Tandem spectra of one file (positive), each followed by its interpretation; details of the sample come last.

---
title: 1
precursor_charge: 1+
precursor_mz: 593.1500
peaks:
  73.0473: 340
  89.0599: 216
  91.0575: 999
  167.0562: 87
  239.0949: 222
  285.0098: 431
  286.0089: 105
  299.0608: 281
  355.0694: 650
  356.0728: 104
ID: Likely siloxane background ion. RT 4.2 min.

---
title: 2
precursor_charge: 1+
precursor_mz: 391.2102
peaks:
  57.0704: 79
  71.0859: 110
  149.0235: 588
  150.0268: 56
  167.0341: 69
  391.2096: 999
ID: Likely Cc1cc(CCC(=O)OCCOCCOCCO)cc(C(C)(C)C)c1O (C20H32O6, [M+Na]+). This ion alone may not settle the call. RT 4.3 min.
Fragment ions: 57.0704 C4H9+ | 71.0859 C5H11+ | 149.0235 C8H5O3+ | 167.0341 C8H7O4+ | 391.2096 precursor

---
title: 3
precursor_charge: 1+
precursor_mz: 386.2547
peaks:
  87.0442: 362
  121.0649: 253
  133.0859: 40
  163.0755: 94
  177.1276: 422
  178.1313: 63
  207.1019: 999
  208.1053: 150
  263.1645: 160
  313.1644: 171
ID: Likely Cc1cc(CCC(=O)OCCOCCOCCO)cc(C(C)(C)C)c1O (C20H32O6, [M+NH4]+). RT 4.3 min.
Fragment ions: 87.0442 C4H7O2+ | 121.0649 C8H9O+ | 163.0755 C10H11O2+ | 177.1276 C12H17O+ | 207.1019 C12H15O3+ | 313.1644 C16H25O6+
Ranked candidates for C20H32O6 [M+NH4]+: Cc1cc(CCC(=O)OCCOCCOCCO)cc(C(C)(C)C)c1O: 0.79 | other: 0.21

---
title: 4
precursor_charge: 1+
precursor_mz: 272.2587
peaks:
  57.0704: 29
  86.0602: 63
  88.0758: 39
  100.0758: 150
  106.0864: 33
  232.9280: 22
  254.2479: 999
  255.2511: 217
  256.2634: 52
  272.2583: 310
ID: Likely formula C16H33NO2 ([M+H]+, ion C16H34NO2+). RT 4.3 min.
Fragment ions: 86.0602 C4H8NO+ | 100.0758 C5H10NO+ | 254.2479 C16H32NO+ | 272.2583 precursor
Ranked candidates for C16H33NO2 [M+H]+: CCCCCCCCCCCCN1CCOC(O)C1 (in silico): 0.11 | other: 0.89

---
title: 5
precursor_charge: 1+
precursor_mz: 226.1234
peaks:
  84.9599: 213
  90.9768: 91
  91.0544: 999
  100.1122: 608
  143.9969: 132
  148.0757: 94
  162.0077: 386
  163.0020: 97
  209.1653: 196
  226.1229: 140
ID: The ion is C15H16NO+. RT 4.4 min.

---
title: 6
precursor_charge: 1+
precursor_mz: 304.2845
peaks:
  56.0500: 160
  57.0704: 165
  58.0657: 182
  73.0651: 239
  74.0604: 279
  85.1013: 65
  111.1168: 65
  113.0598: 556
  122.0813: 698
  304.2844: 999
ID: Likely formula C17H37NO3 ([M+H]+, ion C17H38NO3+). Likely class: Organonitrogen compounds. RT 4.5 min.
Fragment ions: 56.0500 C3H6N+ | 57.0704 C4H9+ | 58.0657 C3H8N+ | 73.0651 C4H9O+ | 74.0604 C3H8NO+ | 85.1013 C6H13+ | 111.1168 C8H15+ | 113.0598 C6H9O2+ | 122.0813 C4H12NO3+ | 304.2844 precursor
Ranked candidates for C17H37NO3 [M+H]+: N,N-bis(2-hydroxyethyl)tridecan-1-amine oxide, CCCCCCCCCCCCC[N+]([O-])(CCO)CCO: 0.49 | other: 0.51

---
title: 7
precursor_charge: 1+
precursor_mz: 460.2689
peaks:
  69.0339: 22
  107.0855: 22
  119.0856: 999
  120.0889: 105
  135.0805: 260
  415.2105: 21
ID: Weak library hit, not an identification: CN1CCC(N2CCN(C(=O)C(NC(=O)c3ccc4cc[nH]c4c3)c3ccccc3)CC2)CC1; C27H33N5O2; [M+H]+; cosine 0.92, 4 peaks. Formula: undetermined. RT 4.8 min.

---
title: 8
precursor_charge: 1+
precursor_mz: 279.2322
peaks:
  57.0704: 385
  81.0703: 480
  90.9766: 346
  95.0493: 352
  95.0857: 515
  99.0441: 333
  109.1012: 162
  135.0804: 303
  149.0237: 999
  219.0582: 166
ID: Ion formula probably C18H31O2+. A better scan would help confirm this. RT 4.8 min.
Fragment ions: 57.0704 C4H9+ | 81.0703 C6H9+ | 95.0493 C6H7O+ | 95.0857 C7H11+ | 99.0441 C5H7O2+ | 109.1012 C8H13+ | 135.0804 C9H11O+

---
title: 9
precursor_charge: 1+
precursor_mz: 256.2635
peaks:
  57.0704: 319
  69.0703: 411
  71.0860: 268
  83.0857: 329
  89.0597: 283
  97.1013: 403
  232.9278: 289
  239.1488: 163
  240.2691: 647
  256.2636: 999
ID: Likely formula C16H33NO ([M+H]+, ion C16H34NO+). RT 4.9 min.
Fragment ions: 57.0704 C4H9+ | 69.0703 C5H9+ | 71.0860 C5H11+ | 83.0857 C6H11+ | 97.1013 C7H13+ | 256.2636 precursor

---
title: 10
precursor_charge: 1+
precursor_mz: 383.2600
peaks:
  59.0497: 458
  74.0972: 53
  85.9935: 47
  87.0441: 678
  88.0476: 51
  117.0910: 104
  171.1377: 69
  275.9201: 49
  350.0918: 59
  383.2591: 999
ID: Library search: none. Candidate ion formulas, none certain: C25H35O3+ (54% of fragment height). Under C25H35O3+: peaks explained: 171.1377 C10H19O2+, 117.0910 C6H13O2+, 87.0441 C4H7O2+, 59.0497 C3H7O+. RT 4.9 min.

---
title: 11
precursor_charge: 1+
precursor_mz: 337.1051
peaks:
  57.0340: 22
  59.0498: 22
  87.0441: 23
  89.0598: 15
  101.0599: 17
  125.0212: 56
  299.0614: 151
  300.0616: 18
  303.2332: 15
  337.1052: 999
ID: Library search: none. Formula: undetermined. Small ions: 89.0598 C4H9O2+, 87.0441 C4H7O2+, 59.0498 C3H7O+, 57.0340 C3H5O+. RT 5.0 min.

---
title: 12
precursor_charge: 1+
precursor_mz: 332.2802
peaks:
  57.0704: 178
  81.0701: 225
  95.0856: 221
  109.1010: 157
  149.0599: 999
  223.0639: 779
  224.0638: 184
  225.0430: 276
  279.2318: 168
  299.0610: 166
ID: Likely siloxane background ion. RT 5.0 min.

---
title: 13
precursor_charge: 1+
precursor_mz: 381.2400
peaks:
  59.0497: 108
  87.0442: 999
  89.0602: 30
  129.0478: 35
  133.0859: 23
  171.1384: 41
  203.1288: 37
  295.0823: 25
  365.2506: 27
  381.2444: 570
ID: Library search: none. Candidate ion formulas, none certain: C18H38O6P+ (85% of fragment height). Small ions: 87.0442 C4H7O2+, 59.0497 C3H7O+. RT 5.0 min.

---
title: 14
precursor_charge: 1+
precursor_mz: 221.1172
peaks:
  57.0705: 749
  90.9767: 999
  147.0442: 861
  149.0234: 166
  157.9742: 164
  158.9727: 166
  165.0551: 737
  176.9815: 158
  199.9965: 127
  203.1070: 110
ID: Likely formula C13H16O3 ([M+H]+, ion C13H17O3+). RT 5.0 min.
Fragment ions: 57.0705 C4H9+ | 147.0442 C9H7O2+ | 149.0234 C8H5O3+ | 165.0551 C9H9O3+ | 203.1070 C13H15O2+
Ranked candidates for C13H16O3 [M+H]+: 3-(3-tert-butyl-4-hydroxyphenyl)prop-2-enoic acid, CC(C)(C)c1cc(C=CC(=O)O)ccc1O: 0.41 | 3-(5-tert-butyl-2-hydroxyphenyl)prop-2-enoic acid, CC(C)(C)c1ccc(O)c(C=CC(=O)O)c1: 0.06 | other: 0.53

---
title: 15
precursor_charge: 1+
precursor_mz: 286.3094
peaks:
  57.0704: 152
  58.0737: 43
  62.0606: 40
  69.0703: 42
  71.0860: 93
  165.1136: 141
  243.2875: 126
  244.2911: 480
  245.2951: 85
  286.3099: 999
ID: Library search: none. Formula: undetermined. Small ions: 71.0860 C5H11+, 69.0703 C5H9+, 62.0606 C2H8NO+, 57.0704 C4H9+. RT 5.1 min.

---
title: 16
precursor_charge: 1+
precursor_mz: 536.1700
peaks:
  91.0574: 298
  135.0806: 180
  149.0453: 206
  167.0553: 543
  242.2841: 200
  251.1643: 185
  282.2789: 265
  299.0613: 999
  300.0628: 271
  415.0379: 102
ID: Likely siloxane background ion. RT 5.1 min.

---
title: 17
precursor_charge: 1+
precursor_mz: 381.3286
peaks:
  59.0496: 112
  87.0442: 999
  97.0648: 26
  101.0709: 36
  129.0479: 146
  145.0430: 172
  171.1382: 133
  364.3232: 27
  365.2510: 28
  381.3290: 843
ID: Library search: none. Formula: undetermined. Small ions: 87.0442 C4H7O2+, 59.0496 C3H7O+. RT 5.1 min.

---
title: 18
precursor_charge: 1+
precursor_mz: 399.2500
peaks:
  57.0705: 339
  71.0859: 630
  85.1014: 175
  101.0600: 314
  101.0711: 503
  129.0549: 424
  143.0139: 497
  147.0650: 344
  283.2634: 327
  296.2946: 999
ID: The ion is C18H40O7P+. A better scan would help confirm this. RT 5.2 min.

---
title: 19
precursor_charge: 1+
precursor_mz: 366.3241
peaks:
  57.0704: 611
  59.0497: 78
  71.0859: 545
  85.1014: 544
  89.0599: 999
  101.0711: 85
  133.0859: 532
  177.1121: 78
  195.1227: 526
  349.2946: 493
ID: Likely formula C19H40O5 ([M+NH4]+, ion C19H44NO5+). A better scan would help confirm this. RT 5.2 min.
Fragment ions: 57.0704 C4H9+ | 59.0497 C3H7O+ | 71.0859 C5H11+ | 85.1014 C6H13+ | 195.1227 C8H19O5+ | 349.2946 C19H41O5+

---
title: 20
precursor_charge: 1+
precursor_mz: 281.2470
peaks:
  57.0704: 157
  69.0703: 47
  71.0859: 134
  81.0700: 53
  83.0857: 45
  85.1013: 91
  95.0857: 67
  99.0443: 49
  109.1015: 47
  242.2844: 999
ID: The ion is C18H33O2+. Much of the strong signal is not assigned to this ion. RT 5.3 min.

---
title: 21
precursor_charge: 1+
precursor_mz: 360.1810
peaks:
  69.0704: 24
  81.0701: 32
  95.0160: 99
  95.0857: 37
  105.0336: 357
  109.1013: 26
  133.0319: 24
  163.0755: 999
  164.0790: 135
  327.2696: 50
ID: Tentatively Di(propylene glycol) dibenzoate, CC(COCC(C)OC(=O)c1ccccc1)OC(=O)c1ccccc1 (C20H22O5, [M+NH4]+). RT 5.3 min.
Fragment ions: 105.0336 C7H5O+ | 163.0755 C10H11O2+
Ranked candidates for C20H22O5 [M+NH4]+: Di(propylene glycol) dibenzoate, CC(COCC(C)OC(=O)c1ccccc1)OC(=O)c1ccccc1: 0.61 | 2-(2-benzoyloxypropoxy)propyl benzoate, CC(COC(=O)c1ccccc1)OCC(C)OC(=O)c1ccccc1: 0.14 | 2-(1-benzoyloxypropan-2-yloxy)propyl benzoate, CC(COC(=O)c1ccccc1)OC(C)COC(=O)c1ccccc1: 0.06 | 3-(3-benzoyloxypropoxy)propyl benzoate, O=C(OCCCOCCCOC(=O)c1ccccc1)c1ccccc1: 0.04 | other: 0.15

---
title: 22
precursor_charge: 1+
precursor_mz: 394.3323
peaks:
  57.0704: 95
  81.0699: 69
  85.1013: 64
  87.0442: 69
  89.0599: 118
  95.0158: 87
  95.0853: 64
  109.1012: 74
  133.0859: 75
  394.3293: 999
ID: Ion formula probably C22H45NNaO3+. This ion alone may not settle the call. RT 5.3 min.
Fragment ions: 57.0704 C4H9+ | 81.0699 C6H9+ | 85.1013 C6H13+ | 87.0442 C4H7O2+ | 95.0853 C7H11+ | 109.1012 C8H13+ | 394.3293 precursor

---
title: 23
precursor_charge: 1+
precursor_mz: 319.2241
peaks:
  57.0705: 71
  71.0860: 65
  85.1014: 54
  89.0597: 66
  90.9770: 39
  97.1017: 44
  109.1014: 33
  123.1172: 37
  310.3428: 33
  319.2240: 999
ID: Ion formula probably C18H32NaO3+. This ion alone may not settle the call. RT 5.3 min.
Fragment ions: 57.0705 C4H9+ | 71.0860 C5H11+ | 85.1014 C6H13+ | 97.1017 C7H13+ | 109.1014 C8H13+ | 123.1172 C9H15+ | 319.2240 precursor

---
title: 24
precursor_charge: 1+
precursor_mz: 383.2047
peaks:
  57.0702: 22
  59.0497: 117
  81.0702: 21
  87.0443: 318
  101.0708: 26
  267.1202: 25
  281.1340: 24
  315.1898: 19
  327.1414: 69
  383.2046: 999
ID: Tentatively Tributyl citrate, CCCCOC(=O)CC(O)(CC(=O)OCCCC)C(=O)OCCCC (C18H32O7, [M+Na]+). This ion alone may not settle the call. RT 5.3 min.
Fragment ions: 57.0702 C4H9+ | 59.0497 C3H7O+ | 81.0702 C6H9+ | 87.0443 C4H7O2+ | 267.1202 C12H20NaO5+ | 281.1340 C13H22NaO5+ | 327.1414 C14H24NaO7+ | 383.2046 precursor

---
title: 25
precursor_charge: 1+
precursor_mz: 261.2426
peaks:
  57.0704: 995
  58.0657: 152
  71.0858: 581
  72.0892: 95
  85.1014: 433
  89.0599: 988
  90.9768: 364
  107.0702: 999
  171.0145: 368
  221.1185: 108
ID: [M+H]+ of C15H32O3; probably 2-(2-undecoxyethoxy)ethanol, CCCCCCCCCCCOCCOCCO or a near isomer. RT 5.3 min.
Fragment ions: 57.0704 C4H9+ | 71.0858 C5H11+ | 85.1014 C6H13+ | 107.0702 C4H11O3+
Ranked candidates for C15H32O3 [M+H]+: 2-(2-undecoxyethoxy)ethanol, CCCCCCCCCCCOCCOCCO: 0.72 | other: 0.28

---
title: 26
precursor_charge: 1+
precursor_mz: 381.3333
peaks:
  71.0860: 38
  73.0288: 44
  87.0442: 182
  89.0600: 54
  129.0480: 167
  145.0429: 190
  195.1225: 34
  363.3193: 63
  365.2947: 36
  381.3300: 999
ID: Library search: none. Formula: undetermined. Small ions: 89.0600 C4H9O2+, 87.0442 C4H7O2+, 73.0288 C3H5O2+, 71.0860 C5H11+. Commonly read as 89.0600 (polyethylene glycol unit), though other structures fit. RT 5.4 min.

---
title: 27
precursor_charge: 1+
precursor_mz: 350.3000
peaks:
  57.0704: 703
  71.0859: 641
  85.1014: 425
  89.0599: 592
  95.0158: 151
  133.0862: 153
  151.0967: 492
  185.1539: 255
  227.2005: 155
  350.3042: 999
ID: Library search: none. Formula: undetermined. Small ions: 89.0599 C4H9O2+, 85.1014 C6H13+, 71.0859 C5H11+, 57.0704 C4H9+. Commonly read as 89.0599 (polyethylene glycol unit), though other structures fit. RT 5.4 min.

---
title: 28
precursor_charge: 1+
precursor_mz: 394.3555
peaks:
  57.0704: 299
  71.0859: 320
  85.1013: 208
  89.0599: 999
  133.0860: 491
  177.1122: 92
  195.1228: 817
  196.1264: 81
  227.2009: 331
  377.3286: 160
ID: [M+NH4]+ of C21H44O5; a weak lead is 2-[2-[2-(2-tridecoxyethoxy)ethoxy]ethoxy]ethanol, CCCCCCCCCCCCCOCCOCCOCCOCCO or something close to it. RT 5.6 min.
Fragment ions: 57.0704 C4H9+ | 71.0859 C5H11+ | 85.1013 C6H13+ | 195.1228 C8H19O5+ | 377.3286 C21H45O5+
Ranked candidates for C21H44O5 [M+NH4]+: 2-[2-[2-(2-tridecoxyethoxy)ethoxy]ethoxy]ethanol, CCCCCCCCCCCCCOCCOCCOCCOCCO: 0.51 | other: 0.49

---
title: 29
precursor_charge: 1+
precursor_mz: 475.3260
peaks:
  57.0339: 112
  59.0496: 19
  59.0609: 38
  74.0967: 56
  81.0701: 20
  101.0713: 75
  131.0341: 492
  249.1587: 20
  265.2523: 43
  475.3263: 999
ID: Ion formula probably C24H44N4NaO4+. This ion alone may not settle the call. RT 5.6 min.
Fragment ions: 57.0339 C3H5O+ | 59.0609 C2H7N2+ | 74.0967 C4H12N+ | 101.0713 C4H9N2O+ | 475.3263 precursor

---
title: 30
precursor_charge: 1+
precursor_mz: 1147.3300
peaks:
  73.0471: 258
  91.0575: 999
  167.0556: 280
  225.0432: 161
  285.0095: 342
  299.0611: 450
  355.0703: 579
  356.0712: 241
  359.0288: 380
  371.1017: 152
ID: Likely siloxane background ion. RT 5.7 min.

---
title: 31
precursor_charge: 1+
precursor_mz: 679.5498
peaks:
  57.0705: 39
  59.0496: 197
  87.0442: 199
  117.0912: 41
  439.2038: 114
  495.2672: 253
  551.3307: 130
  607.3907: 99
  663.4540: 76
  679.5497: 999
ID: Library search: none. Formula: undetermined. Small ions: 87.0442 C4H7O2+, 59.0496 C3H7O+, 57.0705 C4H9+. RT 5.7 min.

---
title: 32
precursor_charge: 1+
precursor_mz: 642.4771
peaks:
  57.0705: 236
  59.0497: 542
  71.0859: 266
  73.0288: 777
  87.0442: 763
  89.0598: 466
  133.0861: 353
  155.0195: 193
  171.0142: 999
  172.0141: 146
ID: Likely formula C32H64O11 ([M+NH4]+, ion C32H68NO11+). A better scan would help confirm this. RT 5.8 min.
Fragment ions: 57.0705 C4H9+ | 59.0497 C3H7O+ | 71.0859 C5H11+ | 73.0288 C3H5O2+ | 87.0442 C4H7O2+ | 89.0598 C4H9O2+ | 133.0861 C6H13O3+ | 155.0195 C3H7O7+ | 171.0142 C3H7O8+
Ranked candidates for C32H64O11 [M+NH4]+: CCCCCCCCCCCCCOCCOCCOCCOCCOCCOCCOCCOCCOCCOC=O (in silico): 0.12 | CCCCCCCCCCCCCOCCOCCOCCOCCOCCOCCOCCOCCOCCC(=O)O: 0.04 | other: 0.84

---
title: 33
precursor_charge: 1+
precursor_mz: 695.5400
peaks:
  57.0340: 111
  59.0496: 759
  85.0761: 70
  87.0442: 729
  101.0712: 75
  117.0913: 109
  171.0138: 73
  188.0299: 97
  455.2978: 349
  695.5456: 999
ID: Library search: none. Formula: undetermined. Small ions: 101.0712 C4H9N2O+, 87.0442 C4H7O2+, 85.0761 C4H9N2+, 59.0496 C3H7O+, 57.0340 C3H5O+. RT 5.8 min.

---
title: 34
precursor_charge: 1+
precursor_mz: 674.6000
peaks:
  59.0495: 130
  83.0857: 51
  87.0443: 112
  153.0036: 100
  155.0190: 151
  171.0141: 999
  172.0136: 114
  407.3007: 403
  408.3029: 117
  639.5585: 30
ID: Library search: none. Formula: undetermined. Small ions: 87.0443 C4H7O2+, 83.0857 C6H11+, 59.0495 C3H7O+. RT 5.8 min.

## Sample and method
Instrument: Q Exactive
Study design: Data set from a Q Exactive LC-MS/MS study of a cyclic peptide natural product, 94NPD2, which is similar to veraguamides. The runs include the sample, related fraction, blanks and a standard mix; no comparison between biological conditions is designed.
Run type: blank
Method: Q Exactive, Vanquish, DDA, positive mode
Title: cyclic peptide 94NPD2 - positive mode
Tags: gnps
